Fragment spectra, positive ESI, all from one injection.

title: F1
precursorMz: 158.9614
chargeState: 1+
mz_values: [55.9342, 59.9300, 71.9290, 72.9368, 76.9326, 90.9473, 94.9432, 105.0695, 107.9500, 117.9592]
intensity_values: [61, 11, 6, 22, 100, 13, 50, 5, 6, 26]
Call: Reads as inorganic or metal-containing ion. Confidence 0.80. RT 12.5 min.

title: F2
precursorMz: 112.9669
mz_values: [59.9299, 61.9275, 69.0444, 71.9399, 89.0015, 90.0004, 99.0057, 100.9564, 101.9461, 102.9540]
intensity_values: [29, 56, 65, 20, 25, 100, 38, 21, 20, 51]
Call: Reads as inorganic or metal-containing ion. Confidence 0.80. RT 12.5 min.

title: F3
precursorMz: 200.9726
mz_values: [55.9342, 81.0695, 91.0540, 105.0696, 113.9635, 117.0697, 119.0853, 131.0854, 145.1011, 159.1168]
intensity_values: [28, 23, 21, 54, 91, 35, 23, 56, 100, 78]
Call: Likely iron adduct ion: FeC5H7NO4+. This scan alone may not settle the call. Confidence 0.94. RT 12.5 min.

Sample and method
Species: Piper nigrum
Method: Orbitrap ID-X, LC-MS/MS
Project: MZmine-GNPS FBMN-IIMN Workshop Prague 2021 Raw and Processeed Data
Keywords: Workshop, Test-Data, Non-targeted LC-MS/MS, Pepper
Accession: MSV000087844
